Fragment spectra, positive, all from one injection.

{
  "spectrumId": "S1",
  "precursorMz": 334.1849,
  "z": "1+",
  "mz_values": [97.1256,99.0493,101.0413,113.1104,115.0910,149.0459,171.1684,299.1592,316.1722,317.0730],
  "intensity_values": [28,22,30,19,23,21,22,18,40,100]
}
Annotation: Formula: undetermined. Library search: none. Retention time: 0.4 min.

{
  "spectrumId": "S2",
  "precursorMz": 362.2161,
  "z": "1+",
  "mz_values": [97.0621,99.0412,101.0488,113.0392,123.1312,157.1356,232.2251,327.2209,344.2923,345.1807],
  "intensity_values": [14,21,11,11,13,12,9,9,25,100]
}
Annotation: Ion formula C17H32NO7+; adduct and structure open. This scan alone may not settle the call. Retention time: 0.4 min.

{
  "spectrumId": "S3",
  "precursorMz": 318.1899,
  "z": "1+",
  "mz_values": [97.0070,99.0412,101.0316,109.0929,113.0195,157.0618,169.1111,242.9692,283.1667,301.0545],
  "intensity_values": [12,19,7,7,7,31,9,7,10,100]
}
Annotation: Ion formula C15H28NO6+; adduct and structure open. This scan alone may not settle the call. Much of the strong signal is not assigned to this ion. Retention time: 0.4 min.

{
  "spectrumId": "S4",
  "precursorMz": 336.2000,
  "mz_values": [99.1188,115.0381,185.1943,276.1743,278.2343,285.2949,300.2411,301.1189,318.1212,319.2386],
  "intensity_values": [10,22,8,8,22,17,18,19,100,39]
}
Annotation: Fragments with one fitting formula: 115.0381 C5H7O3+. Formula: undetermined. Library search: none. Retention time: 0.7 min.

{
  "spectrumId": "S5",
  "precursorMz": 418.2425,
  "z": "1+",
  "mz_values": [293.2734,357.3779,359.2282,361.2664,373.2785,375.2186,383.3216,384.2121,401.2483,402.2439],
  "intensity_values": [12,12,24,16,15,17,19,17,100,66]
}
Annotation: Ion formula probably C20H36NO8+. This scan alone may not settle the call. Much of the strong signal is not assigned to this ion. Retention time: 0.8 min.

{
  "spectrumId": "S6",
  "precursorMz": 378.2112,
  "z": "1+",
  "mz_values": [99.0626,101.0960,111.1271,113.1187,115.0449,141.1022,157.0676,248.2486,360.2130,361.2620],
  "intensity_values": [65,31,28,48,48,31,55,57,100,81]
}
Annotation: Ion formula probably C17H32NO8+. This scan alone may not settle the call. Much of the strong signal is not assigned to this ion. Retention time: 0.8 min.

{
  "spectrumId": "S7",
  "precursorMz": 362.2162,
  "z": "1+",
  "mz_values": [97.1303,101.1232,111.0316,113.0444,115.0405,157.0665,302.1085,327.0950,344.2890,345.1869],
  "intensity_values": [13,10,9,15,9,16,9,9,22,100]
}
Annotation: Ion formula C17H32NO7+; adduct and structure open. This scan alone may not settle the call. Retention time: 0.8 min.

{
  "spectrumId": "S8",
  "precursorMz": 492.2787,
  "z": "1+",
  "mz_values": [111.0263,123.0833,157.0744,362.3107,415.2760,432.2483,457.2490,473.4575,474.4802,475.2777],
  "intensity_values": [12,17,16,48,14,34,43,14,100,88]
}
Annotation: Ion formula C23H42NO10+; adduct and structure open. This scan alone may not settle the call. Retention time: 1.0 min.

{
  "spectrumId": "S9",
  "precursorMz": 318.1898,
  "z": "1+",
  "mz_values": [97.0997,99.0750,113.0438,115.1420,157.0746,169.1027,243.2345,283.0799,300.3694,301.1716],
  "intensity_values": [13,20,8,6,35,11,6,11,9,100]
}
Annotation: Ion formula C15H28NO6+; adduct and structure open. This scan alone may not settle the call. Much of the strong signal is not assigned to this ion. Retention time: 1.1 min.

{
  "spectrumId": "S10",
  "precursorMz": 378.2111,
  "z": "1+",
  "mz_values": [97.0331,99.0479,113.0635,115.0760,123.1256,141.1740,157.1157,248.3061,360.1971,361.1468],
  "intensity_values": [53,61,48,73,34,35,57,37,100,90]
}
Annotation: Ion formula probably C17H32NO8+. This scan alone may not settle the call. Much of the strong signal is not assigned to this ion. Retention time: 1.4 min.

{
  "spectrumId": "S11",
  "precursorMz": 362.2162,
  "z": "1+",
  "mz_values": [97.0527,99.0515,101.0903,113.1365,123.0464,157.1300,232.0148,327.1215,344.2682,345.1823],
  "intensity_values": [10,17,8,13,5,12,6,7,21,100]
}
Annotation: Ion formula C17H32NO7+; adduct and structure open. This scan alone may not settle the call. Much of the strong signal is not assigned to this ion. Retention time: 1.5 min.

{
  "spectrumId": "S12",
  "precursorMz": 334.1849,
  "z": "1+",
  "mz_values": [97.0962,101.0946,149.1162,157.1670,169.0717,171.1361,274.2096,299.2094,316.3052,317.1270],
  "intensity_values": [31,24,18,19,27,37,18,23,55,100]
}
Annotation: Fragments with one fitting formula: 169.0717 C6H9N4O2+, 149.1162 C7H17O3+. Formula: undetermined. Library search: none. Retention time: 1.5 min.

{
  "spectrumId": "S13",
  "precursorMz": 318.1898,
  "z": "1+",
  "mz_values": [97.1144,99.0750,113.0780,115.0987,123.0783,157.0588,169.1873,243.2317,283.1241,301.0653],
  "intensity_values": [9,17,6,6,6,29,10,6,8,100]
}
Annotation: Ion formula C15H28NO6+; adduct and structure open. This scan alone may not settle the call. Much of the strong signal is not assigned to this ion. Retention time: 1.5 min.

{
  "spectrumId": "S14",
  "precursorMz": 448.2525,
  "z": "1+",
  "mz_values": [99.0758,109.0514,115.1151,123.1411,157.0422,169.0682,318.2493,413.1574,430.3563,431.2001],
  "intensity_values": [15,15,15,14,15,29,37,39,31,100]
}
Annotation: Formula: undetermined. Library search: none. Retention time: 1.5 min.

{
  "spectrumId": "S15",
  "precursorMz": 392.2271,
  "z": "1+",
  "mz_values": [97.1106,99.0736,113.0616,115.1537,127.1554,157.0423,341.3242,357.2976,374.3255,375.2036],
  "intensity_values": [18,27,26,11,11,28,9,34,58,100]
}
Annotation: Ion formula probably C19H30N5O4+. This scan alone may not settle the call. Retention time: 1.7 min.

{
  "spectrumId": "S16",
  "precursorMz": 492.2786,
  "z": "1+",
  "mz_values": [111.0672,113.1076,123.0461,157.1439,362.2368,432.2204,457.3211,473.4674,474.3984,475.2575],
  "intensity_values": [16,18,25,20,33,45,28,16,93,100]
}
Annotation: Ion formula C23H42NO10+; adduct and structure open. This scan alone may not settle the call. Retention time: 1.8 min.

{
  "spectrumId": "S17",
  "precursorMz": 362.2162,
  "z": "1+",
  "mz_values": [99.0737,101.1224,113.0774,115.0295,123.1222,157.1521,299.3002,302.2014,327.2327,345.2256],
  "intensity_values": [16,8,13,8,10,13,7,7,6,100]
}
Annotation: Ion formula C17H32NO7+; adduct and structure open. This scan alone may not settle the call. Much of the strong signal is not assigned to this ion. Retention time: 2.0 min.

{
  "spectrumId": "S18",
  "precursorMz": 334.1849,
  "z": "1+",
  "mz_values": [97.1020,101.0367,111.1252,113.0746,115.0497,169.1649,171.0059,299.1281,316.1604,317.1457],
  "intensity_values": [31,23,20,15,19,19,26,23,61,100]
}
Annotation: Ion formula C15H28NO7+; adduct and structure open. This scan alone may not settle the call. Retention time: 2.0 min.

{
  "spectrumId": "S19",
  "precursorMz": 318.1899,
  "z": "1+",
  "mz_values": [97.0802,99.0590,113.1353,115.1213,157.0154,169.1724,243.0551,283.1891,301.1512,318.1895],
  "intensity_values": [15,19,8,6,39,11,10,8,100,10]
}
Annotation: Ion formula C15H28NO6+; adduct and structure open. This scan alone may not settle the call. Retention time: 2.0 min.

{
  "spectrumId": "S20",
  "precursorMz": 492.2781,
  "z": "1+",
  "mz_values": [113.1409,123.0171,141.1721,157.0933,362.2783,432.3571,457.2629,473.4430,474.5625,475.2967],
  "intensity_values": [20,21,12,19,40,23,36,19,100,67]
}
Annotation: Ion formula C23H42NO10+; adduct and structure open. This scan alone may not settle the call. Retention time: 2.1 min.

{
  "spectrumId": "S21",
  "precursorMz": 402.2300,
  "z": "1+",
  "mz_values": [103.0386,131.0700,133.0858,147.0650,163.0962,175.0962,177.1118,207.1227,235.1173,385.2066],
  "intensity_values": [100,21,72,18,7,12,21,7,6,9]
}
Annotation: Fragments with one fitting formula: 163.0962 C7H15O4+, 147.0650 C6H11O4+, 133.0858 C6H13O3+, 131.0700 C6H11O3+, 103.0386 C4H7O3+. Commonly read as 133.0858 (polyethylene glycol unit), though other structures fit. Tentative formulas, best first: C20H36NO5S+ (score 0.55, explains 84%). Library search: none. Retention time: 2.3 min.

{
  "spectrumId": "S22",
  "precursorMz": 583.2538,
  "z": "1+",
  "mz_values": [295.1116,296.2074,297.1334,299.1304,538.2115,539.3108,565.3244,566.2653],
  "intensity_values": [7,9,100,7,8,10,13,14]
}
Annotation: Ion formula probably C33H35N4O6+. Retention time: 2.3 min.
Structure candidates for C33H34N4O6 [M+H]+, most likely first: C=Cc1c(C=C2NC(=O)C(CCC(=O)O)=C2C)[nH]c(C=c2[nH]c(=CC3=NC(=O)C(CCC(=O)O)=C3C)c(C)c2C=C)c1C 5%; C=CC1=C(C=c2[nH]c(=CC3=NC(=CC4=NC(=O)C(C)=C4CCC(=O)O)C(CCC(=O)O)=C3C)c(C=C)c2C)NC(=O)C1C 4%; C=CC1=C(C)C(C=c2[nH]c(=Cc3[nH]c(C=C4NC(=O)C(C)=C4CCC(=O)O)c(CCC(=O)O)c3C)c(C)c2C=C)=NC1=O 4%; something else 87%

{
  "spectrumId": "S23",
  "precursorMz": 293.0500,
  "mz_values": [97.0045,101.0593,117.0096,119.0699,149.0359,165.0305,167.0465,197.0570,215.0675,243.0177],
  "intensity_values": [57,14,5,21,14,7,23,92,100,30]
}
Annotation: Fragments with one fitting formula: 119.0699 C5H11O3+, 101.0593 C5H9O2+. Formula: undetermined. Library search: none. Retention time: 2.4 min.

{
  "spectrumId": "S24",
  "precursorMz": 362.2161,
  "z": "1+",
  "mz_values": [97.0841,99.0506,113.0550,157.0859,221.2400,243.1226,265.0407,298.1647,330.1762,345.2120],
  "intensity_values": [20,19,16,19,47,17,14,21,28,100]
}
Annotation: Ion formula C17H32NO7+; adduct and structure open. This scan alone may not settle the call. Retention time: 2.4 min.

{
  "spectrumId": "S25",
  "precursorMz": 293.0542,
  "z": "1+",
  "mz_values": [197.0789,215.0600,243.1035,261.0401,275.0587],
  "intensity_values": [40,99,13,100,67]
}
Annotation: Reads as inorganic or metal-containing ion. This scan alone may not settle the call. Retention time: 2.5 min.

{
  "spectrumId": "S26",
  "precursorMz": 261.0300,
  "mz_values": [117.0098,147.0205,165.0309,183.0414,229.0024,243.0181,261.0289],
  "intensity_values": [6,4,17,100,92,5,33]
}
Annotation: Reads as metal adduct ion. Retention time: 2.5 min.

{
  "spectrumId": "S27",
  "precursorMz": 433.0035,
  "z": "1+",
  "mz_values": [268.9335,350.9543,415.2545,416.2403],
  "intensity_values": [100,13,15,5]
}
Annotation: Probably not a sample metabolite as such: salt cluster ion, C10H15O10Na6+. This scan alone may not settle the call. Retention time: 2.7 min.

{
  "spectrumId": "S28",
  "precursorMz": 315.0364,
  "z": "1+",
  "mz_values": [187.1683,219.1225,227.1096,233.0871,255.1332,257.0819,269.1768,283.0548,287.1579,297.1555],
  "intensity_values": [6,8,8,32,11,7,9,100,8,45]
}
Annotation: Reads as inorganic or metal-containing ion. This scan alone may not settle the call. Retention time: 2.7 min.

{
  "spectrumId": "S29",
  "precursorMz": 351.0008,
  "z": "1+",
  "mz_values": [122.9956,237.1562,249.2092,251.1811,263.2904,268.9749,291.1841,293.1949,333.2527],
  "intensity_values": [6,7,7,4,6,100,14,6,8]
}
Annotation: Probably not a sample metabolite as such: salt cluster ion, C8H12O8Na5+. This scan alone may not settle the call. Retention time: 2.7 min.

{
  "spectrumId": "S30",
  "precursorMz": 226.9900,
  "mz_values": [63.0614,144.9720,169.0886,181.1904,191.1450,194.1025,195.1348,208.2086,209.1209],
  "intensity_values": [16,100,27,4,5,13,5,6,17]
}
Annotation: Reads as inorganic or metal-containing ion. This scan alone may not settle the call. Retention time: 2.7 min.

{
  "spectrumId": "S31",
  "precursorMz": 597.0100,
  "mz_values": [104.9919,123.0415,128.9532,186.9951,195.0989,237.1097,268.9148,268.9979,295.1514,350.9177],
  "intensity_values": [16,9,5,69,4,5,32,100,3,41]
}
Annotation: Probably not a sample metabolite as such: salt cluster ion, C14H21O14Na8+. Retention time: 2.7 min.

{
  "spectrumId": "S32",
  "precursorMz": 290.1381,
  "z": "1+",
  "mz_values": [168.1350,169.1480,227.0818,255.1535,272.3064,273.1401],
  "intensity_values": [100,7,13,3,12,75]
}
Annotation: Ion formula probably C16H20NO4+. This scan alone may not settle the call. Retention time: 2.8 min.

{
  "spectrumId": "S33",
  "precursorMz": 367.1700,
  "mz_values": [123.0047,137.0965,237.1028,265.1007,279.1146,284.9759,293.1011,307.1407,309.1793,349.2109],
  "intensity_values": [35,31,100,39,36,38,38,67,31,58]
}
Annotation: Ion formula probably C17H28NaO7+. This scan alone may not settle the call. Retention time: 2.8 min.

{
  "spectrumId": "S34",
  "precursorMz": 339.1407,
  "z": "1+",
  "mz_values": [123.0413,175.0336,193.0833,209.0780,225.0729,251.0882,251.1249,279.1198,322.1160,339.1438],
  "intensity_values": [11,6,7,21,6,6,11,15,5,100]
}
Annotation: Neutral losses: C2H4O2 to 279.1198, C6H10O4 to 193.0833. Formula: undetermined. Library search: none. Retention time: 2.8 min.

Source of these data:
Acquired on: LTQ Velos ETD
Run type: pooled QC
Method: LC-MS/MS lipidomics, positive mode
Title: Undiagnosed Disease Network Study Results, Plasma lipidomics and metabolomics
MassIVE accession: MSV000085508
